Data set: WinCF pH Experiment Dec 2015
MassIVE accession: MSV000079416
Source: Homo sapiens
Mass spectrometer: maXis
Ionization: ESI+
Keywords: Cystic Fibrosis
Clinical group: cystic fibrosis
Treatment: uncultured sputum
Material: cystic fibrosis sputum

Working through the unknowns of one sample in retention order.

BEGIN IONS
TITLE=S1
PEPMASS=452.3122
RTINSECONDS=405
120.080 11 C8H10N+
155.010 11 C3H8O5P+
186.125 11
242.292 10
280.299 100 C19H38N+ (C3H9O6P lost)
281.301 16
298.310 17 C19H40NO+ (C3H7O5P lost)
313.283 34
338.182 11
378.284 13
END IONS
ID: Ion formula probably C22H47NO6P+. This scan alone may not settle the call.

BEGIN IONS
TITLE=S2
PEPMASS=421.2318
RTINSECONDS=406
133.080 13
146.981 100 C2H5NaO4P+
147.989 10
203.041 13
221.054 39 C6H15NaO5P+
271.307 10
321.143 61 C12H27NaO6P+ (C6H12O lost)
322.145 14
419.280 38
421.230 23 C18H39NaO7P+ precursor
END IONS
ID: Tentatively Tri(butoxyethyl)phosphate, CCCCOCCOP(=O)(OCCOCCCC)OCCOCCCC (C18H39O7P, [M+Na]+). Likely class: Organic phosphoric acids and derivatives.
Structure candidates for C18H39O7P [M+Na]+, most likely first: Tri(butoxyethyl)phosphate, CCCCOCCOP(=O)(OCCOCCCC)OCCOCCCC (67%); not listed (33%)

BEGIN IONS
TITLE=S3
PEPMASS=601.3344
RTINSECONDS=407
98.985 6
104.107 9
155.009 24 C3H8O5P+
157.018 6
177.109 6
184.073 7
267.265 9
318.069 8
341.303 100 C21H41O3+
342.306 27
END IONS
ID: Likely the lipid LPI 18:0 (C27H53O12P, [M+H]+).

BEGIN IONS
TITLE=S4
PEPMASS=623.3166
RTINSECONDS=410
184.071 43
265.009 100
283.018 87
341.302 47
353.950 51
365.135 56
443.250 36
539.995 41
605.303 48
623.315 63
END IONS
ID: Tentative formulas, best first: C31H47N2O11+ (score 0.14, explains 81%). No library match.

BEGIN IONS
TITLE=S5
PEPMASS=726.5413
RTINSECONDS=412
143.135 11
184.071 100
269.223 13 C20H29+
307.289 11
337.272 39 C21H37O3+
338.278 16
339.285 23
361.272 18 C23H37O3+
585.522 29 C39H69O3+ (C2H8NO4P lost)
586.525 13
END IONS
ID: Ion formula probably C41H77NO7P+. Likely class: Glycerophospholipids.

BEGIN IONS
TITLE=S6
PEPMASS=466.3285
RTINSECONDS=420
142.028 10
155.011 6 C3H8O5P+
292.300 6 C20H38N+ (C3H11O6P lost)
294.314 100 C20H40N+ (C3H9O6P lost)
295.317 14
296.321 7
310.313 7
312.325 23 C20H42NO+ (C3H7O5P lost)
463.304 10
464.305 7
END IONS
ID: C23H49NO6P+; most likely C23H48NO6P as [M+H]+. No structure assigned. Likely class: Glycerophospholipids.

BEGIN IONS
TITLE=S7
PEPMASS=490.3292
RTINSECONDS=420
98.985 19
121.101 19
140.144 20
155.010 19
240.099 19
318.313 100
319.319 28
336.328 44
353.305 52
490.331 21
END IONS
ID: Small ions: 140.144 C9H18N+, 121.101 C9H13+. No formula scored well. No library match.

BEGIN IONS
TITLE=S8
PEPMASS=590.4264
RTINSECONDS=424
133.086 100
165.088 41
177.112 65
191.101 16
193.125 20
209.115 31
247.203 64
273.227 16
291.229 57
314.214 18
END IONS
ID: Ion formula probably C31H60NO9+. This scan alone may not settle the call.

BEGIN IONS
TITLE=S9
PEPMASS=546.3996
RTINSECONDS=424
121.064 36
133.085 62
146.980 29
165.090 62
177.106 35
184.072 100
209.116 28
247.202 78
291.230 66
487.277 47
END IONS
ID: No formula scored well. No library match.

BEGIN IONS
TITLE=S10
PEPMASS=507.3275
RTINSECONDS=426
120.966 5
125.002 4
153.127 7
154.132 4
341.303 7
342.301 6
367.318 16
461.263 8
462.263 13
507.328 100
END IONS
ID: No formula scored well. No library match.

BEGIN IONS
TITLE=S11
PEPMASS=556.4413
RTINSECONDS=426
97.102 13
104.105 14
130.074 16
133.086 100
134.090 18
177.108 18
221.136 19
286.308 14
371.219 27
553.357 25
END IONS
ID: C28H62NO9+; most likely C28H58O9 as [M+NH4]+. No structure assigned. Much of the strong signal is not assigned to this ion.

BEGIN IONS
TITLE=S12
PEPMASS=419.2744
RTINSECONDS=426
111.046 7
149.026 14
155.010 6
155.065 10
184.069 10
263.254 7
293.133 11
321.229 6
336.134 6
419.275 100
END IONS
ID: Ion formula probably C25H39O5+. This scan alone may not settle the call.

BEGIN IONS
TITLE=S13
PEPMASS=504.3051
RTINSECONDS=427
120.965 29
121.065 16 C8H9O+
133.085 24 C6H13O3+
165.090 15 C10H13O2+
195.000 15
341.305 43 C21H41O3+ (C2H7NNaO4P lost)
367.319 23 C21H44NaO3+ (C2H4NO4P lost)
443.254 22 C21H41NaO6P+ (C2H7NO lost)
461.263 100 C21H43NaO7P+ (C2H5N lost)
462.265 35
END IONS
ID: A weak lead: LPE 18:0, C23H48NO7P, [M+Na]+.

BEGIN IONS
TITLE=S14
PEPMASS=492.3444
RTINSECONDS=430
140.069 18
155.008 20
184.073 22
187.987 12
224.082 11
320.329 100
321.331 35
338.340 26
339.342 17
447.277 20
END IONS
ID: No formula scored well. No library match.

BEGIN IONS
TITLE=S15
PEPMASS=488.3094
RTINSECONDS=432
103.053 29 C8H7+
120.081 17 C8H10N+
120.965 22
176.992 44 C3H7NaO5P+
320.330 17
338.337 18
427.258 33 C21H41NaO5P+ (C2H7NO lost)
445.266 100 C21H43NaO6P+ (C2H5N lost)
446.269 53
481.321 18
END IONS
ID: A weak lead: LPE O-18:1, C23H48NO6P, [M+Na]+.

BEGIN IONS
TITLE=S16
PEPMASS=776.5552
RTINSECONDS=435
140.067 22
184.071 95
341.304 21 C21H41O3+
361.272 100 C23H37O3+
387.286 39 C25H39O3+
388.285 25 C24H38NO3+
392.284 22
401.261 33
416.290 19 C22H43NO4P+
774.563 19
END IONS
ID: Ion formula probably C45H79NO7P+. Likely class: Glycerophospholipids.

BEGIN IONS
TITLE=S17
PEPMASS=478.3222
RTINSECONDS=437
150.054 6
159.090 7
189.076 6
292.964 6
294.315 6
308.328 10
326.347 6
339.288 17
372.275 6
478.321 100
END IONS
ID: Small ions: 159.090 C10H11N2+. Commonly read as 159.090 (tryptophan immonium), though other structures fit. No formula scored well. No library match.

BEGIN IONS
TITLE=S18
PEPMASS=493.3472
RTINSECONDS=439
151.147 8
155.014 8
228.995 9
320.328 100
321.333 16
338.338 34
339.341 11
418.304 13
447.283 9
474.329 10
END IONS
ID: Small ions: 151.147 C11H19+. No formula scored well. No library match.

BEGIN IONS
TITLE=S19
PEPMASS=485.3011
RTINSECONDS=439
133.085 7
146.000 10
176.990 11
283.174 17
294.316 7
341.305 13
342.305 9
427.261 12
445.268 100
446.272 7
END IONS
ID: Tentative formulas, best first: C25H45N2O5S+ (score 0.12, explains 72%). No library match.

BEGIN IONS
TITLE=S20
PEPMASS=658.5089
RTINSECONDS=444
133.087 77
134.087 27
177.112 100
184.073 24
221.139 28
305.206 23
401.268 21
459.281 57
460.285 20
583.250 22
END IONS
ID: Ion formula probably C33H72NO11+.

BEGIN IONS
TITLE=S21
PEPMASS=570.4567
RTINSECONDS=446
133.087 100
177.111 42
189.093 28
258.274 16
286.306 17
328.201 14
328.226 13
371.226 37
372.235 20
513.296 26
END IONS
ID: Ion formula probably C29H64NO9+.

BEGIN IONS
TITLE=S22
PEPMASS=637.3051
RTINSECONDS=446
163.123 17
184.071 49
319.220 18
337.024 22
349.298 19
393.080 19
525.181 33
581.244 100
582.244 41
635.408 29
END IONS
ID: Losses from the precursor: C4H8 to 581.244. No formula scored well. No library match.

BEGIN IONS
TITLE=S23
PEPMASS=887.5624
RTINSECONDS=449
219.146 12
283.017 18
341.304 29 C21H41O3+
342.308 11
553.244 11
627.533 100 C41H71O4+
627.686 9
628.532 61
629.542 35
630.554 14 C41H74O4+•
END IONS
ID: C47H84O13P+; most likely C47H83O13P as [M+H]+. No structure assigned. Likely class: Glycerophospholipids.

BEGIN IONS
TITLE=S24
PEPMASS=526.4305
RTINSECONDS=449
104.108 16
133.086 100
134.088 16
177.109 49
184.074 24
221.141 11
270.317 18
271.319 13
283.176 19
327.200 31 C14H31O8+ (C13H29N lost)
END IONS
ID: C27H60NO8+; most likely C27H56O8 as [M+NH4]+. No structure assigned. Likely class: Organooxygen compounds. This scan alone may not settle the call.
Structure candidates for C27H56O8 [M+NH4]+, most likely first: CCCCCCCCCCCCCOCCOCCOCCOCCOCCOCCOCCO (15%); CCCCCCCCCCCC(C)OCCOCCOCCOCCOCCOCCOCCO (in silico) (8%); not listed (77%)

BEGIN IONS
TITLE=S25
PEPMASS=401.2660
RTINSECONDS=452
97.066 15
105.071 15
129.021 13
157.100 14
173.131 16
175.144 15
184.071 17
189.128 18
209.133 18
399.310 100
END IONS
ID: Ion formula probably C25H37O4+. Much of the strong signal is not assigned to this ion.

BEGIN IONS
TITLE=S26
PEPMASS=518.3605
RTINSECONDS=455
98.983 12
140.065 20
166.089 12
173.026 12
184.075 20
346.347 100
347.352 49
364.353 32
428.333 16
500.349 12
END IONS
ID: Losses from the precursor: H2O to 500.349. No formula scored well. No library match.

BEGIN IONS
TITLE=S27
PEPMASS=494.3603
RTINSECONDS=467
155.012 6
184.072 7
322.345 100 C22H44N+ (C3H9O6P lost)
323.347 31
340.355 36 C22H46NO+ (C3H7O5P lost)
420.321 8 C22H47NO4P+ (C3H6O2 lost)
421.321 10
476.360 7
492.317 7
494.362 6 C25H53NO6P+ precursor
END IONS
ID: Likely the lipid LPE O-20:1 (C25H52NO6P, [M+H]+).

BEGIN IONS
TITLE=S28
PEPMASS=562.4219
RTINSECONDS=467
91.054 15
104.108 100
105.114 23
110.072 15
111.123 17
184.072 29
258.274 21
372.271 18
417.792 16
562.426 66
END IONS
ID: Small ions: 91.054 C7H7+. Commonly read as 91.054 (benzyl or tropylium), though other structures fit. No formula scored well. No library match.

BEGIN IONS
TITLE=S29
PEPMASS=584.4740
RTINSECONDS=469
104.111 10
133.086 100 C6H13O3+
177.112 47 C8H17O4+
221.137 25 C10H21O5+
239.150 15 C13H21NO3+•
243.045 10
286.310 27 C18H40NO+
327.290 11
339.229 11
371.230 24
END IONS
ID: Ion formula probably C30H66NO9+. This scan alone may not settle the call.

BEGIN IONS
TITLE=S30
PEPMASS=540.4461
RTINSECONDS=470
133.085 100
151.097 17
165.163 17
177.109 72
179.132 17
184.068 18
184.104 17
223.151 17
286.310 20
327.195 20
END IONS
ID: Ion formula probably C28H62NO8+. Much of the strong signal is not assigned to this ion.
